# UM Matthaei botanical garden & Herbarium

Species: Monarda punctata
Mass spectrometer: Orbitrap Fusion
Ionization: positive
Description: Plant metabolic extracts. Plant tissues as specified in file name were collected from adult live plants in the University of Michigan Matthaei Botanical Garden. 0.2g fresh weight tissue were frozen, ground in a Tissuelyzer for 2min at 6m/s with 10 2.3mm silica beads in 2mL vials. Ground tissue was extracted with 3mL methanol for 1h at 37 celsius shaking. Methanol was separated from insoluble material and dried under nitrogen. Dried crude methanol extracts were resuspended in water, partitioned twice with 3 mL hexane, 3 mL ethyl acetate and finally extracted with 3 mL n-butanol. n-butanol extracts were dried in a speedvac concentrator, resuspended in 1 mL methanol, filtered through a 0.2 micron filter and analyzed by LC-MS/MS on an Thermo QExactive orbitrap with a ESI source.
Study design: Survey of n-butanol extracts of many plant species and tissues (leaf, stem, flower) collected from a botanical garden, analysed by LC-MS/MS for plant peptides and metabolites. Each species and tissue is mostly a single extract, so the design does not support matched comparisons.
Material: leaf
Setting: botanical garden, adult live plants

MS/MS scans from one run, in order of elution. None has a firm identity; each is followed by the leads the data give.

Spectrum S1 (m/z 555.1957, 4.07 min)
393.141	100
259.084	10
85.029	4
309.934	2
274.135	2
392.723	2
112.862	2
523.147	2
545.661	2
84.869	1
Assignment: Ranked ion formulas (unconfirmed): C26H32N2NaO10+ (72% of fragment height).

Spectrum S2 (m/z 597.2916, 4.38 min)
207.065	100	C11H11O4+
417.156	57
233.081	37	C13H13O4+
167.070	27	C9H11O3+
181.049	27	C9H9O4+
263.092	17	C14H15O5+
175.040	9	C10H7O3+
387.144	8
399.142	8
221.080	7	C12H13O4+
333.961	7
127.039	6	C6H7O3+
333.925	6
219.101	6	C13H15O3+
211.169	5	C13H23O2+
369.119	4	C17H21O9+
251.092	4	C13H15O5+
235.098	4	C13H15O4+
367.119	4
187.076	4
82.923	4
306.149	3
358.768	3
59.903	3
Assignment: Ion formula probably C30H45O12+. Confidence 0.53.
Possible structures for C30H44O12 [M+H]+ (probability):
  COc1cc(C=CC(=O)OCC2OC(OC3CC(C)C(O)(C=CC(C)O)C(C)(C)C3)C(O)C(O)C2O)cc(OC)c1O: 35%
  not listed: 65%

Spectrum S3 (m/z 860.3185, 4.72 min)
177.055	100	C10H9O3+
175.060	61	C7H11O5+
339.107	42	C16H19O8+
85.029	11	C4H5O2+
115.039	11	C5H7O3+
127.039	10	C6H7O3+
97.029	8	C5H5O2+
351.108	5	C17H19O8+
247.097	4	C14H15O4+
339.145	4
455.316	4
746.325	3
187.148	3
195.065	3
321.094	3
746.952	3
670.366	3
381.905	3
744.489	2
426.158	2
82.920	2
63.060	2
62.018	2
Assignment: Ion formula probably C38H54NO21+. Confidence 0.73.

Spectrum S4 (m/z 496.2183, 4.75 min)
128.071	100	C6H10NO2+
332.134	30	C14H22NO8+
314.124	16	C14H20NO7+
188.092	13	C8H14NO4+
296.113	11	C14H18NO6+
187.060	8	C8H11O5+
168.066	8	C8H10NO3+
496.215	8	C24H34NO10+ precursor
127.039	7	C6H7O3+
186.076	6	C8H12NO4+
109.029	6	C6H5O2+
268.118	4
170.081	3
382.220	3
142.086	3
286.127	2
252.158	2
145.050	2
82.066	2
97.029	2
81.034	2
123.935	1
251.235	1
85.122	1
198.901	1
177.054	1
109.101	1
Assignment: C24H34NO10+; most likely C24H33NO10 as [M+H]+. No structure assigned. Confidence 0.86.

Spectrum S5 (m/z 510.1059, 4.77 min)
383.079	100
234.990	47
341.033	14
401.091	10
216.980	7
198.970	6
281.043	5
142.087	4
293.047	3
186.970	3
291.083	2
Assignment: Not annotated.

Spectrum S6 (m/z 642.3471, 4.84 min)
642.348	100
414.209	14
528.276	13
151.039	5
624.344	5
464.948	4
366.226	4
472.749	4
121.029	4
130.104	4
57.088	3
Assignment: Ranked ion formulas (unconfirmed): C36H52NO7S+ (58% of fragment height).

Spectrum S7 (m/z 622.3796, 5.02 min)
442.316	100	C24H44NO6+
460.327	76	C24H46NO7+
424.305	30	C24H42NO5+
406.296	15
622.382	12	C30H56NO12+ precursor
156.102	12	C8H14NO2+
138.092	10	C8H12NO+
139.075	3
388.286	3
174.114	3
344.243	3
123.117	3
60.045	2
126.062	2
Assignment: C30H56NO12+; most likely C30H55NO12 as [M+H]+. No structure assigned. Confidence 0.74.

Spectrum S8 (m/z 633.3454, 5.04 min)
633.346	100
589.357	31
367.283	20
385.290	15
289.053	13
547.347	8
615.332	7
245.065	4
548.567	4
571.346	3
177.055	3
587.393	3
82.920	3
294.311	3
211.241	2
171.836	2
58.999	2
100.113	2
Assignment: Neutral losses: CO2 to 589.357, C3H2O3 to 547.347.

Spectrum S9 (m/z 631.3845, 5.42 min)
83.050	100	C5H7O+
587.338	92
161.133	71	C12H17+
201.164	61	C15H21+
405.316	45	C29H41O+
147.117	38	C11H15+
451.321	36	C30H43O3+
249.149	31	C15H21O3+
149.133	29	C11H17+
423.327	29	C29H43O2+
175.148	27	C13H19+
187.149	27	C14H19+
95.050	24	C6H7O+
247.169	23
107.086	23	C8H11+
81.070	22	C6H9+
433.317	22	C23H45O7+
133.101	21	C10H13+
159.117	21	C12H15+
203.143	21	C14H19O+
217.160	19	C15H21O+
205.159	19	C14H21O+
189.164	18	C14H21+
219.173	17
469.326	17
191.143	17	C13H19O+
263.164	17	C16H23O3+
199.149	16	C15H19+
Assignment: Ion formula probably C36H55O9+. Confidence 0.86.

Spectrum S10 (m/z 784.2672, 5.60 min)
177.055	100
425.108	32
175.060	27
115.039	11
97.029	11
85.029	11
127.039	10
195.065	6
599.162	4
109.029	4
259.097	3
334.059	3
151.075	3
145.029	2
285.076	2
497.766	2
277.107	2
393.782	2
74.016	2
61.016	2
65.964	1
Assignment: Low-mass fragments fit 127.039 C6H7O3+, 115.039 C5H7O3+, 97.029 C5H5O2+, 85.029 C4H5O2+.

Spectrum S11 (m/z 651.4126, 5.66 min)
407.332	100	C29H43O+
271.061	91	C15H11O5+
453.337	67	C30H45O3+
425.342	63	C29H45O2+
201.164	53	C15H21+
187.149	47	C14H19+
205.159	44	C14H21O+
435.326	31
189.164	29	C14H21+
471.349	23	C30H47O4+
147.117	21	C11H15+
219.174	20	C15H23O+
207.175	19	C14H23O+
177.164	17	C13H21+
163.148	17	C12H19+
85.029	16	C4H5O2+
159.118	15	C12H15+
195.138	15	C12H19O2+
389.321	13
149.133	13	C11H17+
489.355	12
334.066	12
213.164	12	C16H21+
177.128	12	C12H17O+
95.086	12	C7H11+
185.133	11	C14H17+
127.040	11	C6H7O3+
231.175	11	C16H23O+
Assignment: Ion formula probably C36H59O10+. Class: Prenol lipids. Confidence 0.81.
Possible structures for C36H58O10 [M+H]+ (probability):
  Rosamultin, CC1CCC2(C(=O)OC3OC(CO)C(O)C(O)C3O)CCC3(C)C(=CCC4C5(C)CC(O)C(O)C(C)(C)C5CCC43C)C2C1(C)O: 14%
  CC1(C)CCC2(C(=O)O)CCC3(C)C(=CCC4C5(C)CC(O)C(OC6OC(CO)C(O)C(O)C6O)C(C)(CO)C5CCC43C)C2C1: 4%
  not listed: 82%

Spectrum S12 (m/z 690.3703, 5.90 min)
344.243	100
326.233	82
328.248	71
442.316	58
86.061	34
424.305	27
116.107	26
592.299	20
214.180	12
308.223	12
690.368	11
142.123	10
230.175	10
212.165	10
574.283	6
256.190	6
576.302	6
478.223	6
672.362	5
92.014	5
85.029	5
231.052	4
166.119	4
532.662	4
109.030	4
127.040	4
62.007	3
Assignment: Ranked ion formulas (unconfirmed): C33H56NO14+ (89% of fragment height). Assuming C33H56NO14+: fragment formulas: 672.362 C33H54NO13+, 592.299 C27H46NO13+, 576.302 C27H46NO12+, 442.316 C24H44NO6+, 424.305 C24H42NO5+, 344.243 C18H34NO5+, 328.248 C18H34NO4+, 326.233 C18H32NO4+, 308.223 C18H30NO3+, 230.175 C12H24NO3+, 214.180 C12H24NO2+, 212.165 C12H22NO2+, 142.123 C8H16NO+, 127.040 C6H7O3+, 116.107 C6H14NO+, 86.061 C4H8NO+, 85.029 C4H5O2+.

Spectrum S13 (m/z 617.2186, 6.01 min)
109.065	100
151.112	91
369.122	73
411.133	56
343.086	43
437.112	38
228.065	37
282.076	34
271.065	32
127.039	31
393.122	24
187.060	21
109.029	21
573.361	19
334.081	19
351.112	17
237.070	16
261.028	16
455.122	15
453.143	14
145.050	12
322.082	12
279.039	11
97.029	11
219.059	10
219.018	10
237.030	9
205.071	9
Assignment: Low-mass fragments fit 151.112 C10H15O+, 127.039 C6H7O3+, 109.065 C7H9O+, 109.029 C6H5O2+, 97.029 C5H5O2+.

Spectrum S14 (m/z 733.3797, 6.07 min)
127.039	100	C6H7O3+
231.050	24	C9H11O7+
109.029	24	C6H5O2+
81.034	17	C5H5O+
393.314	15
439.321	14	C29H43O3+
187.148	14	C14H19+
411.324	12
421.310	10	C29H41O2+
85.029	10	C4H5O2+
457.330	8
213.039	7	C9H9O6+
69.034	7	C4H5O+
247.170	6	C16H23O2+
99.045	6	C5H7O2+
203.180	6	C15H23+
189.164	5	C14H21+
205.158	5	C14H21O+
235.170	5	C15H23O2+
261.185	5	C17H25O2+
375.304	5	C28H39+
175.149	5	C13H19+
173.133	4	C13H17+
213.165	4	C16H21+
201.165	4	C15H21+
105.019	4
95.086	4
191.180	3
Assignment: Ion formula probably C39H57O13+. This ion alone may not settle the call. Confidence 0.88.

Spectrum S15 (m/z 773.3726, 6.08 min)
773.372	100	C39H58NaO14+ precursor
525.320	24
271.042	16
334.121	12	C21H18O4+•
287.054	11	C15H11O6+
334.086	11
746.402	10
717.919	9
729.382	9	C38H58NaO12+ (CO2 lost)
670.377	9
311.053	8	C15H12NaO6+
334.158	7	C22H22O3+•
410.504	7
459.884	7
178.170	6
58.912	5
Assignment: Ion formula probably C39H58NaO14+. Confidence 0.81.

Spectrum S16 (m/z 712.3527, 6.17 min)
712.353	100	C33H55NNaO14+ precursor
668.363	51	C32H55NNaO12+ (CO2 lost)
464.300	19
440.226	14	C20H35NNaO8+
484.214	11
626.355	7	C32H52NO11+ (CH3NaO3 lost)
704.312	7
136.162	7
213.211	7
283.775	6
275.743	6
90.870	5
196.001	5
54.035	5
Assignment: Ion formula probably C33H55NNaO14+. This ion alone may not settle the call. Confidence 0.89.

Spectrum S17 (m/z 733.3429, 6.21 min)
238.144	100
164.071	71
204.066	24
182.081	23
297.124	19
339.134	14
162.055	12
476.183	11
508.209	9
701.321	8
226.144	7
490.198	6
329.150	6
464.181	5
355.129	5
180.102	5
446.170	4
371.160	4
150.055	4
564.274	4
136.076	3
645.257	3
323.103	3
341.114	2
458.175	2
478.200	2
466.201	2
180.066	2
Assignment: Ion formula probably C38H53O14+. A better scan would help confirm this. Much of the strong signal is not assigned to this ion.

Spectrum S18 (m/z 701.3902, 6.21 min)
127.039	100	C6H7O3+
201.164	38	C15H21+
435.326	34	C30H43O2+
231.051	30	C9H11O7+
407.332	30	C29H43O+
189.164	24	C14H21+
205.159	23	C14H21O+
109.029	19	C6H5O2+
453.336	18
213.039	13	C9H9O6+
187.148	13	C14H19+
149.133	12	C11H17+
147.117	12	C11H15+
69.034	12	C4H5O+
203.179	11	C15H23+
85.029	11	C4H5O2+
177.163	11	C13H21+
81.034	11	C5H5O+
121.101	10	C9H13+
247.169	10	C16H23O2+
175.148	9	C13H19+
389.323	8
109.102	8	C8H13+
145.102	7	C11H13+
191.179	7
105.019	6	C3H5O4+
199.148	6	C15H19+
95.086	6	C7H11+
Assignment: Ion formula probably C37H58NaO11+. This ion alone may not settle the call. Confidence 0.53.

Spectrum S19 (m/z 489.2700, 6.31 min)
241.216	100	C15H29O2+
85.065	85	C5H9O+
205.195	62	C15H25+
223.206	47	C15H27O+
95.086	40	C7H11+
127.040	30	C6H7O3+
109.101	30	C8H13+
123.117	28	C9H15+
435.237	25	C24H35O7+ (3 H2O lost)
149.133	23	C11H17+
85.029	22	C4H5O2+
201.164	19	C15H21+
331.227	19	C21H31O3+
105.019	17	C3H5O4+
163.149	17	C12H19+
205.159	16	C14H21O+
113.096	15	C7H13O+
417.228	15	C24H33O6+ (H8O4 lost)
135.116	15	C10H15+
313.216	15	C21H29O2+
81.071	14	C6H9+
407.332	13
145.050	13	C6H9O4+
107.086	13	C8H11+
99.081	11	C6H11O+
187.148	11	C14H19+
121.101	10	C9H13+
425.343	10
Assignment: C24H41O10+; most likely C24H40O10 as [M+H]+. No structure assigned. Confidence 0.82.
